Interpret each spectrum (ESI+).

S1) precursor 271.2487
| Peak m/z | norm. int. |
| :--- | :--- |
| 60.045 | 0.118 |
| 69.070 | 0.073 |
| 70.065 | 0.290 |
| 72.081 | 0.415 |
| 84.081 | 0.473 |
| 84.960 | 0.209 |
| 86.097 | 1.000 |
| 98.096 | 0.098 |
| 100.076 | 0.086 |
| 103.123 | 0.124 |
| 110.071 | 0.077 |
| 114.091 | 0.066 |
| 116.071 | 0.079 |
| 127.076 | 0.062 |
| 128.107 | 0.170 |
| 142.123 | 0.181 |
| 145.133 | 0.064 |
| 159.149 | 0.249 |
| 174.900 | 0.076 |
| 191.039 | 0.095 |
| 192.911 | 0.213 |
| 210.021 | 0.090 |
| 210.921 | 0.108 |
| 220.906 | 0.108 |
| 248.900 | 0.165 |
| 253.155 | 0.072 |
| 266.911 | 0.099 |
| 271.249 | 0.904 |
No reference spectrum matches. Formula candidates: C14H31N4O+ 0.13. Small ions: 159.149 C8H19N2O+, 142.123 C8H16NO+, 114.091 C6H12NO+, 103.123 C5H15N2+, 100.076 C5H10NO+, 98.096 C6H12N+, 86.097 C5H12N+, 84.081 C5H10N+, 72.081 C4H10N+, 70.065 C4H8N+, 69.070 C5H9+, 60.045 C2H6NO+. It comes off at 1.1 min.

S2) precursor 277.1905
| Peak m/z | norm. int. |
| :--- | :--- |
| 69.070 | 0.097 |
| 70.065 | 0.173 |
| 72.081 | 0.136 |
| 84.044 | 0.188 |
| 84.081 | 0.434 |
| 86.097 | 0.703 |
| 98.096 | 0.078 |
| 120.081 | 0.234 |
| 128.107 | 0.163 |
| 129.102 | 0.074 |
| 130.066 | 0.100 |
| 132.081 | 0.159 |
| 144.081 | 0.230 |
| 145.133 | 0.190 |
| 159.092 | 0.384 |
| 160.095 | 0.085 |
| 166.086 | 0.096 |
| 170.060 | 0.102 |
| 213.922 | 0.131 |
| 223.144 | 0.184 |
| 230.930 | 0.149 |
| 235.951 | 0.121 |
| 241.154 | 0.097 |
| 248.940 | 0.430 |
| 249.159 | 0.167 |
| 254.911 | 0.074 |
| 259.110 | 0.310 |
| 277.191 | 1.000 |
Tentative composition C16H25N2O2+. It comes off at 1.2 min.
Peak assignments: m/z 69.070 C5H9+ | m/z 70.065 C4H8N+ | m/z 72.081 C4H10N+ | m/z 84.044 C4H6NO+ | m/z 84.081 C5H10N+ | m/z 86.097 C5H12N+ | m/z 98.096 C6H12N+ | m/z 120.081 C8H10N+ | m/z 128.107 C7H14NO+ | m/z 129.102 C6H13N2O+ | m/z 130.066 C9H8N+ | m/z 132.081 C9H10N+ | m/z 144.081 C10H10N+ | m/z 145.133 C7H17N2O+ | m/z 159.092 C10H11N2+ | m/z 166.086 C9H12NO2+ | m/z 223.144 C12H19N2O2+ (C4H6 lost) | m/z 249.159 C14H21N2O2+ (C2H4 lost) | m/z 277.191 C16H25N2O2+ precursor

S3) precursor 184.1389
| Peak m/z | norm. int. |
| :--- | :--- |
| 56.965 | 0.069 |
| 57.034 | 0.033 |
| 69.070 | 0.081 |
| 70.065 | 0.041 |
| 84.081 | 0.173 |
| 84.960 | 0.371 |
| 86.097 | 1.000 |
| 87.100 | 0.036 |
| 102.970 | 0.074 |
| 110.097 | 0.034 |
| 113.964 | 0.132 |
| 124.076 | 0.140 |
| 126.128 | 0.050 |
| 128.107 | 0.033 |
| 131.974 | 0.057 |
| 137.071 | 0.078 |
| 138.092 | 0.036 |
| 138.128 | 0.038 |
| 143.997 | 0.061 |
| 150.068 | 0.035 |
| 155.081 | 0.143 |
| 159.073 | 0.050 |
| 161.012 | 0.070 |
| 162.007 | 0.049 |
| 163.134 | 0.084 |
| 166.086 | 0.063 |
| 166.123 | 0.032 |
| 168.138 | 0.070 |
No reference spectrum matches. No confident formula. It comes off at 1.2 min.

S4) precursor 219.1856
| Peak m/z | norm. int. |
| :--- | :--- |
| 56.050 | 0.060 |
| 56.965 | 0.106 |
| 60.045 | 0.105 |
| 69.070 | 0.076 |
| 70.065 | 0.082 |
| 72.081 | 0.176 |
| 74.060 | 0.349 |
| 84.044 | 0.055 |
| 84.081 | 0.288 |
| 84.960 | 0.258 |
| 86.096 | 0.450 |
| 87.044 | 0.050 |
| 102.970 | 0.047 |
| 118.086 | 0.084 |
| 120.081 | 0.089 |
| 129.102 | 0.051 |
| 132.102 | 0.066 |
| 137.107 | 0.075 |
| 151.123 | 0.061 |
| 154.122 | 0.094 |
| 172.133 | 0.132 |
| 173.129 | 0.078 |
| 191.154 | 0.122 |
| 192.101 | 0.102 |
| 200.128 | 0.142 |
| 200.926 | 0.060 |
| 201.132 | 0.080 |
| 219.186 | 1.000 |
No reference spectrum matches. No confident formula. Neutral losses: C2H4 to 191.154, C5H8 to 151.123. Small ions: 151.123 C9H15N2+, 137.107 C8H13N2+, 120.081 C8H10N+, 86.096 C5H12N+, 84.081 C5H10N+, 72.081 C4H10N+, 70.065 C4H8N+, 69.070 C5H9+, 56.050 C3H6N+. It comes off at 1.2 min.

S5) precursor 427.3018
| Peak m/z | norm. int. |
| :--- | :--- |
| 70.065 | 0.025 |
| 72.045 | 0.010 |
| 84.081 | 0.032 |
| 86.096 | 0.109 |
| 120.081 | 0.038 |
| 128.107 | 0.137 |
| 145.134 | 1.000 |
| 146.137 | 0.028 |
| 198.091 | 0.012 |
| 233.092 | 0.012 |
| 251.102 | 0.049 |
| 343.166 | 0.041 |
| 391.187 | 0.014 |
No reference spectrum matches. Formula candidates: C20H39N6O4+ 0.12. Small ions: 145.134 C7H17N2O+, 128.107 C7H14NO+, 86.096 C5H12N+. It comes off at 1.2 min.

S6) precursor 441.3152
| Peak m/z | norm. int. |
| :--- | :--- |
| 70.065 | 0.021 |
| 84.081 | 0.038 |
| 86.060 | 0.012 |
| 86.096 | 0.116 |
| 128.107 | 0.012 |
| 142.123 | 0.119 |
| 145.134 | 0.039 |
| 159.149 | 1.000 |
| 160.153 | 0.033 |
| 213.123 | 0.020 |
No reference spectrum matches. Formula candidates: C24H45N2O3S+ 0.22. Small ions: 159.149 C8H19N2O+, 142.123 C8H16NO+, 86.096 C5H12N+. It comes off at 1.2 min.

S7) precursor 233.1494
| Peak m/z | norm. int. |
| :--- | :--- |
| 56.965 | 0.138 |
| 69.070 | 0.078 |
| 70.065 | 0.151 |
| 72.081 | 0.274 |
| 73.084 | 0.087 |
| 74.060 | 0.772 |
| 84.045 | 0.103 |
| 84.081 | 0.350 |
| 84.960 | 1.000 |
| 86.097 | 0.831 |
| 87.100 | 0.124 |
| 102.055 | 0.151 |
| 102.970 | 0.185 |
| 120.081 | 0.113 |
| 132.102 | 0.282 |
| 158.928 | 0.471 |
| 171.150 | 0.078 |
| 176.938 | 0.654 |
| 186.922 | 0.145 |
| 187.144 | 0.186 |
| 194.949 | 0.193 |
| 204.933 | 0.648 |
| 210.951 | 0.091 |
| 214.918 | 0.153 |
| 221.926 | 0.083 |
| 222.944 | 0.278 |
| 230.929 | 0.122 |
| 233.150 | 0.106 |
Likely formula C10H20N2O4 ([M+H]+, ion C10H21N2O4+). It comes off at 1.3 min.

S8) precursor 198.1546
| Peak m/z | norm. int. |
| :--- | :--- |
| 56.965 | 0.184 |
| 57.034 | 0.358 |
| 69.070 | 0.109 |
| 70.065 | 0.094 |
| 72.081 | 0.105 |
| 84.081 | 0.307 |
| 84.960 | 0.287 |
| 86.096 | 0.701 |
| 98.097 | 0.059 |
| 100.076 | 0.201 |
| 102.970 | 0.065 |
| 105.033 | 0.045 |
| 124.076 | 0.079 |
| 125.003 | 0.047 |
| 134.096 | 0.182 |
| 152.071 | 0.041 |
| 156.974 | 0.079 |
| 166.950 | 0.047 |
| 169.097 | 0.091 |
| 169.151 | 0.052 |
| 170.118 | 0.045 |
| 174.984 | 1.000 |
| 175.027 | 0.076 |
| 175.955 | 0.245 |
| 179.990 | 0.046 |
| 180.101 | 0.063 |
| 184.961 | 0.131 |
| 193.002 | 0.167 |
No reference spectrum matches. No confident formula. It comes off at 1.4 min.

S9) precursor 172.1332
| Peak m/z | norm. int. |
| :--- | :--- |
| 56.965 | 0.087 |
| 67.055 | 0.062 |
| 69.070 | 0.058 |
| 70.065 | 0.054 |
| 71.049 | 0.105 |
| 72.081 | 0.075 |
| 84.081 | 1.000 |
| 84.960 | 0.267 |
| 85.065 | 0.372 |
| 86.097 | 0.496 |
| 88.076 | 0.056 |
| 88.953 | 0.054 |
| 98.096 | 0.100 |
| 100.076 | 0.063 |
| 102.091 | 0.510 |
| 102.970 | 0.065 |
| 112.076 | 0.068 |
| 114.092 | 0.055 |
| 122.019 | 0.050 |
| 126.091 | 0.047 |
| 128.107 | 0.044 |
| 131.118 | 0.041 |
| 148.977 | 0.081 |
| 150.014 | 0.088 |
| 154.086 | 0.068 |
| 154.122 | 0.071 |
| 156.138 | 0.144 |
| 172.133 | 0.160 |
Likely formula C9H17NO2 ([M+H]+, ion C9H18NO2+). It comes off at 1.4 min.
Peak assignments: m/z 67.055 C5H7+ | m/z 69.070 C5H9+ | m/z 70.065 C4H8N+ | m/z 71.049 C4H7O+ | m/z 72.081 C4H10N+ | m/z 84.081 C5H10N+ (C4H8O2 lost) | m/z 85.065 C5H9O+ (C4H9NO lost) | m/z 86.097 C5H12N+ (C4H6O2 lost) | m/z 88.076 C4H10NO+ (C5H8O lost) | m/z 98.096 C6H12N+ (C3H6O2 lost) | m/z 100.076 C5H10NO+ (C4H8O lost) | m/z 102.091 C5H12NO+ (C4H6O lost) | m/z 112.076 C6H10NO+ (C3H8O lost) | m/z 114.092 C6H12NO+ (C3H6O lost) | m/z 126.091 C7H12NO+ (C2H6O lost) | m/z 128.107 C7H14NO+ (C2H4O lost) | m/z 154.122 C9H16NO+ (H2O lost) | m/z 172.133 C9H18NO2+ precursor

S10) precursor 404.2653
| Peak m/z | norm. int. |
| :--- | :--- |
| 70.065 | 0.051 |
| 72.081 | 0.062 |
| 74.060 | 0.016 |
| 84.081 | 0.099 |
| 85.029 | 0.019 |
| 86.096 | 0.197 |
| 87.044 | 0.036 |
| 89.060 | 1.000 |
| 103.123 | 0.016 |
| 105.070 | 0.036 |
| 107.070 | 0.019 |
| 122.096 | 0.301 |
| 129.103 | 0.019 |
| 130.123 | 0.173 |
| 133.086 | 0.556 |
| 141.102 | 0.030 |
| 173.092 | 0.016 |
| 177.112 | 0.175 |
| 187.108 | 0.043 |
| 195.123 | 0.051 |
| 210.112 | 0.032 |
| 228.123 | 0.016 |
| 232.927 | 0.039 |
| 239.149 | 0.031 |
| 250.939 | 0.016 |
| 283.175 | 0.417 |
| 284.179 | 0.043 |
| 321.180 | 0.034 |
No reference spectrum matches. Formula candidates: C20H38NO7+ 0.37. Small ions: 130.123 C7H16NO+, 122.096 C8H12N+, 89.060 C4H9O2+, 86.096 C5H12N+, 84.081 C5H10N+, 72.081 C4H10N+, 70.065 C4H8N+. It comes off at 1.4 min.

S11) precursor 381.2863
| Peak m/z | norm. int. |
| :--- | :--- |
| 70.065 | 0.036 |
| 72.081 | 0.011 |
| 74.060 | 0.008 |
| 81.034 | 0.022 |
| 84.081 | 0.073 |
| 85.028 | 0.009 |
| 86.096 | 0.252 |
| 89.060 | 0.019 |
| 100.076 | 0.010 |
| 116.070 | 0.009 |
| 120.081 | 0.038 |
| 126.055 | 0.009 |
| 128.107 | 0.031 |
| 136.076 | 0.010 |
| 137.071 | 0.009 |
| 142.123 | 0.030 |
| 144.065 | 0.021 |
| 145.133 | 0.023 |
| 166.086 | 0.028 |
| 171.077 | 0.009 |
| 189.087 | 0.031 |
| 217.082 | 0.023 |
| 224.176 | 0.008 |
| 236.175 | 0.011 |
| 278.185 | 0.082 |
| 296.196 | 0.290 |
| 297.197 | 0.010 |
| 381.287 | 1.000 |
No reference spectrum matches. Formula candidates: C20H37N4O3+ 0.21. Small ions: 144.065 C6H10NO3+, 142.123 C8H16NO+, 128.107 C7H14NO+, 120.081 C8H10N+, 89.060 C4H9O2+, 86.096 C5H12N+, 84.081 C5H10N+, 81.034 C5H5O+, 70.065 C4H8N+. It comes off at 1.5 min.

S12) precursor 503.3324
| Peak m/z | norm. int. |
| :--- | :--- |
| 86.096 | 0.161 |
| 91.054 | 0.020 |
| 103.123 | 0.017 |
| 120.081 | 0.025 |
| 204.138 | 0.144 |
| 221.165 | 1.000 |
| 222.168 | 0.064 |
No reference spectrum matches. Formula candidates: C25H47N2O8+ 0.49. Small ions: 86.096 C5H12N+. It comes off at 1.5 min.

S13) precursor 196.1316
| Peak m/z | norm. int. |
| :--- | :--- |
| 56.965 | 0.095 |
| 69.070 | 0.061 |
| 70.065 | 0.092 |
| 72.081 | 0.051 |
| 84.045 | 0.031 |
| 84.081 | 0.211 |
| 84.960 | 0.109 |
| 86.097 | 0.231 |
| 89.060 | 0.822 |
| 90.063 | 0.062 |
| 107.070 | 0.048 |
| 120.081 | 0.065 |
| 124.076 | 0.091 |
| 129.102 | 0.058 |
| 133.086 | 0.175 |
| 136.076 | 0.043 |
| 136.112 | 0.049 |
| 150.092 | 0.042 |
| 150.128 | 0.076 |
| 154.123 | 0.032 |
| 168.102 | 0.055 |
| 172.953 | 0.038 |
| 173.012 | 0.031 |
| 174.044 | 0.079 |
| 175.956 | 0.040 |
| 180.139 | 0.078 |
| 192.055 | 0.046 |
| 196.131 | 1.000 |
Likely formula C9H19NO2 ([M+Na]+, ion C9H19NNaO2+). This ion alone may not settle the call. It comes off at 1.5 min.
Peak assignments: m/z 69.070 C5H9+ | m/z 70.065 C4H8N+ | m/z 72.081 C4H10N+ | m/z 84.081 C5H10N+ | m/z 86.097 C5H12N+ | m/z 136.112 C9H14N+ (H5NaO2 lost) | m/z 196.131 C9H19NNaO2+ precursor

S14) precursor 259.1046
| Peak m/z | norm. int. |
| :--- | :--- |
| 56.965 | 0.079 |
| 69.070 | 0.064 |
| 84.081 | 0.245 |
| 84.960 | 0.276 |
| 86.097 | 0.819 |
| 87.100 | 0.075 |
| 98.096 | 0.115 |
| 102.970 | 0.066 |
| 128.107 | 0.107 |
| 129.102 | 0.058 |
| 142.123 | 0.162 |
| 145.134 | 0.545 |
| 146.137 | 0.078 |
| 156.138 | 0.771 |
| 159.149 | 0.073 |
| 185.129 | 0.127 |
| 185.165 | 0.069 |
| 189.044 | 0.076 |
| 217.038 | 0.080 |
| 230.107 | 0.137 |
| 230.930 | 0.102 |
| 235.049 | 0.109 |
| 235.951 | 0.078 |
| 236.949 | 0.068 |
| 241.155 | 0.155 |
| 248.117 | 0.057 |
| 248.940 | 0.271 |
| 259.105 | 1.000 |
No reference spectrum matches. No confident formula. Small ions: 145.134 C7H17N2O+, 128.107 C7H14NO+, 98.096 C6H12N+, 86.097 C5H12N+, 84.081 C5H10N+, 69.070 C5H9+. It comes off at 1.6 min.

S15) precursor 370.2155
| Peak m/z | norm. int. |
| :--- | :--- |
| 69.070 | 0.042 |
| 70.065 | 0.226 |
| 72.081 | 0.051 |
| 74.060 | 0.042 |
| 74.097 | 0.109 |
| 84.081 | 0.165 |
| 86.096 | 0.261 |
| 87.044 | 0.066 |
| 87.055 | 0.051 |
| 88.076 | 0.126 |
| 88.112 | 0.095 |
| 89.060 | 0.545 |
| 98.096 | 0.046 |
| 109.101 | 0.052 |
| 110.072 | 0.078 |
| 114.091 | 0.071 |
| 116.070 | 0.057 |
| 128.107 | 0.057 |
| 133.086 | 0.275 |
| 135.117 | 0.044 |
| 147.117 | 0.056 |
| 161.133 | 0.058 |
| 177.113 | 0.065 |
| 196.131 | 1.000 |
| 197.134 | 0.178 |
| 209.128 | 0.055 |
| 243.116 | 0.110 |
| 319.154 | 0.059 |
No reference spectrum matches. No confident formula. Small ions: 161.133 C12H17+, 147.117 C11H15+, 128.107 C7H14NO+, 116.070 C5H10NO2+, 114.091 C6H12NO+, 109.101 C8H13+, 89.060 C4H9O2+, 88.112 C5H14N+, 88.076 C4H10NO+, 87.055 C3H7N2O+, 87.044 C4H7O2+, 86.096 C5H12N+, 84.081 C5H10N+, 74.097 C4H12N+, 72.081 C4H10N+, 70.065 C4H8N+. It comes off at 1.7 min.

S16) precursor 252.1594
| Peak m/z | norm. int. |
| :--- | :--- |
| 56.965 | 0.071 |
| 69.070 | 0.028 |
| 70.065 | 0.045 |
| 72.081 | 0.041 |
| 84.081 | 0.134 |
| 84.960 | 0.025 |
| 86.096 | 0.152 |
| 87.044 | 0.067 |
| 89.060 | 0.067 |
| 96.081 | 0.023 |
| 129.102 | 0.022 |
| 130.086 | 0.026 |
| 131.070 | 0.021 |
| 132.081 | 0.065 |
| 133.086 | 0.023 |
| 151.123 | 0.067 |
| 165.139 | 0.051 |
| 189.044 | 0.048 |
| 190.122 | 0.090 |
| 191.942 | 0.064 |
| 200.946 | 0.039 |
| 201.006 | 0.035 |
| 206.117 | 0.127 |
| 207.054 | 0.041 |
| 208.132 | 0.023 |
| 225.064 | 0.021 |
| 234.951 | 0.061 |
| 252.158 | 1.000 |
Tentative composition C14H22NO3+. It comes off at 1.7 min.
Peak assignments: m/z 69.070 C5H9+ | m/z 70.065 C4H8N+ | m/z 72.081 C4H10N+ | m/z 84.081 C5H10N+ | m/z 86.096 C5H12N+ | m/z 87.044 C4H7O2+ | m/z 96.081 C6H10N+ | m/z 130.086 C6H12NO2+ | m/z 131.070 C6H11O3+ | m/z 132.081 C9H10N+ | m/z 190.122 C12H16NO+ (C2H6O2 lost) | m/z 206.117 C12H16NO2+ (C2H6O lost) | m/z 208.132 C12H18NO2+ (C2H4O lost) | m/z 252.158 C14H22NO3+ precursor

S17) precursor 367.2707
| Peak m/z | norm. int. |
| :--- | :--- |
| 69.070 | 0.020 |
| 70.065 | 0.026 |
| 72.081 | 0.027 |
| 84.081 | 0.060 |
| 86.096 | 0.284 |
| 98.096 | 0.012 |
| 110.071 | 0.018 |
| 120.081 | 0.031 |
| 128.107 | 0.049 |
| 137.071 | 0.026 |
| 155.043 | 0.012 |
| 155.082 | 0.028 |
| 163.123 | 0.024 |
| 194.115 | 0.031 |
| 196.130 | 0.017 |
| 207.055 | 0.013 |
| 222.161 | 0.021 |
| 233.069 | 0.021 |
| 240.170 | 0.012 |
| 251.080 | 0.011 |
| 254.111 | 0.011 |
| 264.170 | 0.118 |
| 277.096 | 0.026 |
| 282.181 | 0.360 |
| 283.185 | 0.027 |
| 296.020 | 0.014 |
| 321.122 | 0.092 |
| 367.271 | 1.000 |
Tentative composition C19H35N4O3+. It comes off at 1.7 min.
Peak assignments: m/z 69.070 C5H9+ | m/z 70.065 C4H8N+ | m/z 72.081 C4H10N+ | m/z 84.081 C5H10N+ | m/z 86.096 C5H12N+ | m/z 110.071 C5H8N3+ | m/z 120.081 C8H10N+ | m/z 128.107 C7H14NO+ | m/z 137.071 C7H9N2O+ | m/z 155.082 C7H11N2O2+ | m/z 163.123 C10H15N2+ | m/z 222.161 C12H20N3O+ | m/z 264.170 C14H22N3O2+ | m/z 282.181 C14H24N3O3+ (C5H11N lost) | m/z 367.271 C19H35N4O3+ precursor

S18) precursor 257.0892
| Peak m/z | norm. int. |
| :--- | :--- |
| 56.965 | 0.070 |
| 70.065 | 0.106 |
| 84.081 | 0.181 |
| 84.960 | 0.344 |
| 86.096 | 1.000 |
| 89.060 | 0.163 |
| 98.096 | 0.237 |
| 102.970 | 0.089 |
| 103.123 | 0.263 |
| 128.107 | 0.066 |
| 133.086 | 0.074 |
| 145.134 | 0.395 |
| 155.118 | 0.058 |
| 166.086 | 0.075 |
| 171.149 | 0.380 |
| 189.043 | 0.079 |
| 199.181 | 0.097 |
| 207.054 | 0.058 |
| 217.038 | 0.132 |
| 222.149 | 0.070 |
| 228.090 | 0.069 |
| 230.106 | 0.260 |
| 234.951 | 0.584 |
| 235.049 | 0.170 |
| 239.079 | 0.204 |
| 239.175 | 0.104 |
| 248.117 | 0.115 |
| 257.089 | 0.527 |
Ion formula C12H14N2NaO3+; adduct and structure open. This ion alone may not settle the call. Some main peaks are unassigned, so the spectrum may be mixed. It comes off at 1.7 min.

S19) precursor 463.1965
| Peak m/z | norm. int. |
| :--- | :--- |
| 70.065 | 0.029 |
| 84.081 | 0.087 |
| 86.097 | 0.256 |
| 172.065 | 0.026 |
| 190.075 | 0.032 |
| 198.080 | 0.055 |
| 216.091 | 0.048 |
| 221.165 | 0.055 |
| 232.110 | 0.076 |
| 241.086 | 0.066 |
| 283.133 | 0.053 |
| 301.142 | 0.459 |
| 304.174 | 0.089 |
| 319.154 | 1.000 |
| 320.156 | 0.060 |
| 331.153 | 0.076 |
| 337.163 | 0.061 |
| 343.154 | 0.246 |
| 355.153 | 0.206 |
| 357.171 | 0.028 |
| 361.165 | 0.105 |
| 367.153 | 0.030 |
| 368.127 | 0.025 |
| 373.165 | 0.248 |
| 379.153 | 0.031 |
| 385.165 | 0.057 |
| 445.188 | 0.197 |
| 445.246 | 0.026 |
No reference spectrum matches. No confident formula. Neutral losses: C6H10O5 to 301.142. Small ions: 86.097 C5H12N+, 84.081 C5H10N+. It comes off at 1.8 min.

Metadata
Organism or sample type: Homo sapiens
MS platform: Q Exactive
Study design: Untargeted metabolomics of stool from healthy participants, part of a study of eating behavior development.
Method: C18 RP-UHPLC, Q Exactive, positive mode
Clinical group: healthy
Material: stool
Extract: ethanol-water (9:1)
Project: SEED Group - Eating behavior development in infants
Tags: Metabolomics
Accession: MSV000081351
